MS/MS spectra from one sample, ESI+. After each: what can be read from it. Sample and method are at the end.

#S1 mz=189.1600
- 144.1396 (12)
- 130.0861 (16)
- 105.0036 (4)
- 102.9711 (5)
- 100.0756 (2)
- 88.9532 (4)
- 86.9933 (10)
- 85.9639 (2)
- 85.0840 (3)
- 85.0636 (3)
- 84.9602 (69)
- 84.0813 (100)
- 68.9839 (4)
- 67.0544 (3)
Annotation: Ion formula C9H21N2O2+; adduct and structure open. A better scan would help confirm this. tR 0.2 min.
Structure candidates for C9H20N2O2 [M]+, most likely first: Nepsilon,nepsilon,nepsilon-trimethyllysine, C[N+](C)(C)CCCCC(N)C(=O)[O-]: 19%; other: 81%

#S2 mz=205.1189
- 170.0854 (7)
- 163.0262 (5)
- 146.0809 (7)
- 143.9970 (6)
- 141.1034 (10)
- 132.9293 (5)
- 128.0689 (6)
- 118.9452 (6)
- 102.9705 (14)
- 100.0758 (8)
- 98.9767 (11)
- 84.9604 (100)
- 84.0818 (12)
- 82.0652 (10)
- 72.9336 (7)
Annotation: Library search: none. No formula scored well. Mass differences fit CH2O2 + H2O to 141.1034. By mass alone: 146.0809 C6H12NO3+, 100.0758 C5H10NO+, 82.0652 C5H8N+. tR 0.3 min.

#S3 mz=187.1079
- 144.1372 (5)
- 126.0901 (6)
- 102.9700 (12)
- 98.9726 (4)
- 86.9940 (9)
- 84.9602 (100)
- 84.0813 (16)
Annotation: Tentative composition C8H15N2O3+. This ion alone may not settle the call. Some main peaks are unassigned, so the spectrum may be mixed. tR 0.3 min.

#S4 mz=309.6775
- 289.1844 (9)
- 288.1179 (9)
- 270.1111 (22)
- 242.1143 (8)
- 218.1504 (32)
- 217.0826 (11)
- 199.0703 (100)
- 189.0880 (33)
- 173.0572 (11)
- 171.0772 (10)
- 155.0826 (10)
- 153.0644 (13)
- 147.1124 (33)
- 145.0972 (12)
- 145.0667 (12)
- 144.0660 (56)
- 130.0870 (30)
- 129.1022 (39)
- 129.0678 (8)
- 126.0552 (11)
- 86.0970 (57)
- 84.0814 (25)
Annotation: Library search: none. No formula scored well. By mass alone: 86.0970 C5H12N+, 84.0814 C5H10N+. tR 2.8 min.

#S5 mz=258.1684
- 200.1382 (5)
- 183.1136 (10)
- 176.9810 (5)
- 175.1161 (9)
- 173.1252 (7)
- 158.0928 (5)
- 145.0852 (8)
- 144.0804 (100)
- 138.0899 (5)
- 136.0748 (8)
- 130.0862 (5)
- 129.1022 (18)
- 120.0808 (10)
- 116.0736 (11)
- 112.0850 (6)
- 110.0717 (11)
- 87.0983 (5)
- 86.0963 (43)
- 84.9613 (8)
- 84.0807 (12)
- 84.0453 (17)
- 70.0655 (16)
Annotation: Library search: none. No formula scored well. By mass alone: 130.0862 C6H12NO2+, 110.0717 C5H8N3+, 86.0963 C5H12N+, 84.0807 C5H10N+, 70.0655 C4H8N+. tR 3.0 min.

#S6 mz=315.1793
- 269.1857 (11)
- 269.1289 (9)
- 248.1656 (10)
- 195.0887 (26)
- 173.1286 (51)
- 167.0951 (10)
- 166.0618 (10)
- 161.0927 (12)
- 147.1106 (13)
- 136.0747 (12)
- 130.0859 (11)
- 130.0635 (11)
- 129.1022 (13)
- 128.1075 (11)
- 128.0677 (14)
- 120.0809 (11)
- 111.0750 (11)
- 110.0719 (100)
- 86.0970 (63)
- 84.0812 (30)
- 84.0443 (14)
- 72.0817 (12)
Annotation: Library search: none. No formula scored well. By mass alone: 173.1286 C8H17N2O2+, 129.1022 C6H13N2O+, 86.0970 C5H12N+, 84.0812 C5H10N+, 84.0443 C4H6NO+. tR 3.1 min.

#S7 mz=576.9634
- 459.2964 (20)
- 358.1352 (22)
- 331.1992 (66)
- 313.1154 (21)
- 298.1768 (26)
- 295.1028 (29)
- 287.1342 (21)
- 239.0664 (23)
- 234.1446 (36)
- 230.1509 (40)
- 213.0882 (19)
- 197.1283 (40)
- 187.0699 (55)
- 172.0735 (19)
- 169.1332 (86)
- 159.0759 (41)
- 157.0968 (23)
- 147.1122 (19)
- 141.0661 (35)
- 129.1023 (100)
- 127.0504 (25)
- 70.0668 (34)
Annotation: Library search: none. No formula scored well. By mass alone: 141.0661 C6H9N2O2+, 129.1023 C6H13N2O+, 127.0504 C5H7N2O2+. tR 3.2 min.

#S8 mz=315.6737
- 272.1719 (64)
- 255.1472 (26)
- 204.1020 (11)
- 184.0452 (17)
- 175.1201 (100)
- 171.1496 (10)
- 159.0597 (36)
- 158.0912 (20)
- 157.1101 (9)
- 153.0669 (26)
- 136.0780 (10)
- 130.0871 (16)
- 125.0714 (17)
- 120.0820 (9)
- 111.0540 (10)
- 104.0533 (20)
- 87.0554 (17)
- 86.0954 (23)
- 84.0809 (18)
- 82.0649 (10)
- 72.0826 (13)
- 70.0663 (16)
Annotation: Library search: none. No formula scored well. By mass alone: 87.0554 C3H7N2O+, 84.0809 C5H10N+, 82.0649 C5H8N+. tR 3.3 min.

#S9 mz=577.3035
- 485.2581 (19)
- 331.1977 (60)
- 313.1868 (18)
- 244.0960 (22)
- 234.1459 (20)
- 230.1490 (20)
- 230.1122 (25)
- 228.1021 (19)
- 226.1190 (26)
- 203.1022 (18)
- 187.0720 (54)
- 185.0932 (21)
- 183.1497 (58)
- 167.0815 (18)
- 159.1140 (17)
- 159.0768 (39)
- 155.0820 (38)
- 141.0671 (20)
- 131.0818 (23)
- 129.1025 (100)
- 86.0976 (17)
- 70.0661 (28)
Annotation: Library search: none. No formula scored well. By mass alone: 159.0768 C6H11N2O3+, 155.0820 C7H11N2O2+, 131.0818 C5H11N2O2+, 129.1025 C6H13N2O+. tR 3.3 min.

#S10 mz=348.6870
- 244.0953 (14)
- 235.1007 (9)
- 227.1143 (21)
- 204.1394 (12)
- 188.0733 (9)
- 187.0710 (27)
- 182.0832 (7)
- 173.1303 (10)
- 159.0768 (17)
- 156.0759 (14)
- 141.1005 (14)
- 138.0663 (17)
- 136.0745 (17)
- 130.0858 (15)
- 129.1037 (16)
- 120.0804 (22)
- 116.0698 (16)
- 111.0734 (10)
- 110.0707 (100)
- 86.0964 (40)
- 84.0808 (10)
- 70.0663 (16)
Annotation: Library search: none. No formula scored well. By mass alone: 138.0663 C6H8N3O+, 120.0804 C8H10N+, 86.0964 C5H12N+, 84.0808 C5H10N+. tR 3.3 min.

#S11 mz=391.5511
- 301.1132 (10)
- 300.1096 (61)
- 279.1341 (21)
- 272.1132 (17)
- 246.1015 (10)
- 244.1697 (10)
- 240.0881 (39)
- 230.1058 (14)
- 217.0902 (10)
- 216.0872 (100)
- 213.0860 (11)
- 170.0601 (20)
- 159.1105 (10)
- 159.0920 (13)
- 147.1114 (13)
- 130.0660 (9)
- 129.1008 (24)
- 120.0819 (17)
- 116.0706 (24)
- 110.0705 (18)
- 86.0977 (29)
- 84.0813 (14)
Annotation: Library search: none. No formula scored well. By mass alone: 159.0920 C10H11N2+, 130.0660 C9H8N+, 116.0706 C5H10NO2+, 84.0813 C5H10N+. tR 3.4 min.

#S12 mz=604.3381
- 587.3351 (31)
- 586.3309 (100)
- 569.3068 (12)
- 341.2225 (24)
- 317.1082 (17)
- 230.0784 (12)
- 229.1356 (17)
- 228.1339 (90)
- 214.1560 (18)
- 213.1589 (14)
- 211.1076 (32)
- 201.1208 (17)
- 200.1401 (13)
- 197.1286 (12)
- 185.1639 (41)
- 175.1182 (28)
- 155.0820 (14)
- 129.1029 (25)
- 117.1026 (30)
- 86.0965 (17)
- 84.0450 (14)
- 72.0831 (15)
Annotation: Tentative composition C29H44N7O7+. The selected precursor is its M+2 isotope peak. tR 3.7 min.

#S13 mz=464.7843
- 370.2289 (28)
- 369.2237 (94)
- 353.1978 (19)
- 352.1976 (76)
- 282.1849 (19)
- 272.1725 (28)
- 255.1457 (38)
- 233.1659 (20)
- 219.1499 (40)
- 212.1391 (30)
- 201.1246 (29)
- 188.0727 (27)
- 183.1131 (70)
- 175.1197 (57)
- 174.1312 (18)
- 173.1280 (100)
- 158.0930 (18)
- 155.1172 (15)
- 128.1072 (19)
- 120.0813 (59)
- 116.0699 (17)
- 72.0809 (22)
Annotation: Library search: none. No formula scored well. By mass alone: 158.0930 C6H12N3O2+, 128.1072 C7H14NO+, 120.0813 C8H10N+, 72.0809 C4H10N+. tR 3.8 min.

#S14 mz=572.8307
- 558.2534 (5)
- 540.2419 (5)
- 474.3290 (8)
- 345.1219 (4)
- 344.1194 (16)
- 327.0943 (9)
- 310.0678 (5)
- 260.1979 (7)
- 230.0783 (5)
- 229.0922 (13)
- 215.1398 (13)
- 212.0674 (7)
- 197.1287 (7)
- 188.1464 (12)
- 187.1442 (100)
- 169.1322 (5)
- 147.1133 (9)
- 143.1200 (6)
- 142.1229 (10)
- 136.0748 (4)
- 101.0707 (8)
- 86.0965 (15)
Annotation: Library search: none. No formula scored well. By mass alone: 147.1133 C6H15N2O2+, 142.1229 C8H16NO+, 101.0707 C4H9N2O+, 86.0965 C5H12N+. tR 3.8 min.

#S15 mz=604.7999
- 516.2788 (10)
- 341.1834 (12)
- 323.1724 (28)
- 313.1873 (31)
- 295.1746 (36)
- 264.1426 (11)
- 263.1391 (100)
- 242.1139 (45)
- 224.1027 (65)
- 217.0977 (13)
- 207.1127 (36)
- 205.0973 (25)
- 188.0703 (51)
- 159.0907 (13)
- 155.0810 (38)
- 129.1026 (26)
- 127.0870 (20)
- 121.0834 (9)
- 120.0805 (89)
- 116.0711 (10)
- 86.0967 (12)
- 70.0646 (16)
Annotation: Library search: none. No formula scored well. By mass alone: 129.1026 C6H13N2O+, 127.0870 C6H11N2O+, 120.0805 C8H10N+, 86.0967 C5H12N+, 70.0646 C4H8N+. tR 3.9 min.

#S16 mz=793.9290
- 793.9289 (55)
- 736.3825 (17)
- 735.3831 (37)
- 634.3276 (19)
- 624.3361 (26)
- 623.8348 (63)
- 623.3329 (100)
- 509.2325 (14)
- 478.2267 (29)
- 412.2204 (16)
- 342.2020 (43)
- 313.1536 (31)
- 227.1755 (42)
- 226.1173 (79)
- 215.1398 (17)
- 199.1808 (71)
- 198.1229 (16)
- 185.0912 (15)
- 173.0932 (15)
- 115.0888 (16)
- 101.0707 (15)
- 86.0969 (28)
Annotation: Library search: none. No formula scored well. By mass alone: 101.0707 C4H9N2O+, 86.0969 C5H12N+. tR 4.0 min.

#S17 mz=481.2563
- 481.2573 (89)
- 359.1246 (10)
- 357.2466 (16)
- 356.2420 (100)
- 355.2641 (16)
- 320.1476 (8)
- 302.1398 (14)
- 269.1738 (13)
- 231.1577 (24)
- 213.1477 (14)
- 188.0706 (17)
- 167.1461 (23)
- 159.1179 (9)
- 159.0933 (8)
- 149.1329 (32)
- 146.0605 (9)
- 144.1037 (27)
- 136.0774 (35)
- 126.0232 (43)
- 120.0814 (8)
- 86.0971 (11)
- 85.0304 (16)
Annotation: Tentative composition C21H41N2O8S+. A better scan would help confirm this. tR 4.1 min.

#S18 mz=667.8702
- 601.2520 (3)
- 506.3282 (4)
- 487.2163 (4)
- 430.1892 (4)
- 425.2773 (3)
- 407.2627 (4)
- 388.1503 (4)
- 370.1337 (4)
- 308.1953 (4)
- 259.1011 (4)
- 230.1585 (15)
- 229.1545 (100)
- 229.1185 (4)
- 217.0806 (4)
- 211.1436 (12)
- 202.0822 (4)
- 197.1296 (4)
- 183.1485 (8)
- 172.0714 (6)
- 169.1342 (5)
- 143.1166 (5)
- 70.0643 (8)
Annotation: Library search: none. No formula scored well. By mass alone: 172.0714 C6H10N3O3+, 169.1342 C9H17N2O+. tR 4.6 min.

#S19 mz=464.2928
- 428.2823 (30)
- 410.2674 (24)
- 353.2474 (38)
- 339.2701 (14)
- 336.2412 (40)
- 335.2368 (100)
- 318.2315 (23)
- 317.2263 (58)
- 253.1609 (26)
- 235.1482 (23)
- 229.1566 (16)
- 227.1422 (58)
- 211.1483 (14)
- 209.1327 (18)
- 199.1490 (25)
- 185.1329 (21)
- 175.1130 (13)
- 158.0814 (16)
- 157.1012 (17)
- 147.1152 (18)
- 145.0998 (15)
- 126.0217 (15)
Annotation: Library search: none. No formula scored well. By mass alone: 158.0814 C7H12NO3+, 157.1012 C12H13+. tR 4.9 min.

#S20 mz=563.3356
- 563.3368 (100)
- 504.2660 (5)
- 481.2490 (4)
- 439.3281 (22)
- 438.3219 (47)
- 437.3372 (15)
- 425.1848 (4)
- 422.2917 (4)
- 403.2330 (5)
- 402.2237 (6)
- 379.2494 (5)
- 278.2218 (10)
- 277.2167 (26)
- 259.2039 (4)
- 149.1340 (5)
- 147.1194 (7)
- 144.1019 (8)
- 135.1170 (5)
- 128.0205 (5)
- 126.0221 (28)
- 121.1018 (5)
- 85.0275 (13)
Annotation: Tentative composition C27H51N2O8S+. tR 5.3 min.
Structure candidates for C27H50N2O8S [M+H]+, most likely first: C[N+](C)(C)CC(CC(=O)[O-])OC(=O)CCCCCCCC=CCCCCCCCC(=O)NCCS(=O)(=O)O (in silico): 18%; other: 82%

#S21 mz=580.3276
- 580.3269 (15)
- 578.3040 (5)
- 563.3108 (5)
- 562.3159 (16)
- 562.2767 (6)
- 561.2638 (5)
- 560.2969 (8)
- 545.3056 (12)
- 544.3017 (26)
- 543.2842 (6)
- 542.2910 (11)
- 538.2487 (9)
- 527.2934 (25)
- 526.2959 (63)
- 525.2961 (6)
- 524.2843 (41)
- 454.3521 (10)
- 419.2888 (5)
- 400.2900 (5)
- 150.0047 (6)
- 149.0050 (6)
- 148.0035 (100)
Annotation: [M+Na]+ of C29H51NO7S; a weak lead is CC(CCCC(C)C1CCC2C3C(O)CC4CC(O)CCC4(C)C3CC(O)C12C)C(=O)NCCS(=O)(=O)O or something close to it. Likely class: Steroids and steroid derivatives. This ion alone may not settle the call. tR 5.5 min.

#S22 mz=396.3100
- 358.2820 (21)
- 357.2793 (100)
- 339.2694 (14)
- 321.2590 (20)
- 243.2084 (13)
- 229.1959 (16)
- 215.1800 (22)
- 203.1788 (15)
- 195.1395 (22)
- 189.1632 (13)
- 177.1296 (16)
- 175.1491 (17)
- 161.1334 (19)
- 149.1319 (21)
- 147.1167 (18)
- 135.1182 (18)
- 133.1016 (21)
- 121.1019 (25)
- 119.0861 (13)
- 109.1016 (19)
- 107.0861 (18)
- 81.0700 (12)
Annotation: Tentative composition C23H42NO4+. tR 6.3 min.

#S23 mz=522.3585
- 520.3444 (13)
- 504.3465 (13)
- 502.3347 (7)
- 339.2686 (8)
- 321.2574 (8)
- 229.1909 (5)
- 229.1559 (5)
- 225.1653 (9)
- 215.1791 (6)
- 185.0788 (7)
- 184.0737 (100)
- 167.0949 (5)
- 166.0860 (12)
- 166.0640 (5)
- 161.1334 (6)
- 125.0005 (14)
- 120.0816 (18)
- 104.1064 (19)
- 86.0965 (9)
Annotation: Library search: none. No formula scored well. By mass alone: 161.1334 C12H17+, 120.0816 C8H10N+, 86.0965 C5H12N+. tR 6.6 min.

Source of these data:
Organism: Acinonyx jubatus
MS platform: maXis
Run details: treatment: diet change to new meat diet; material: feces; time: DAY 1; method: C18 positive ESI maXis; health: healthy
Study: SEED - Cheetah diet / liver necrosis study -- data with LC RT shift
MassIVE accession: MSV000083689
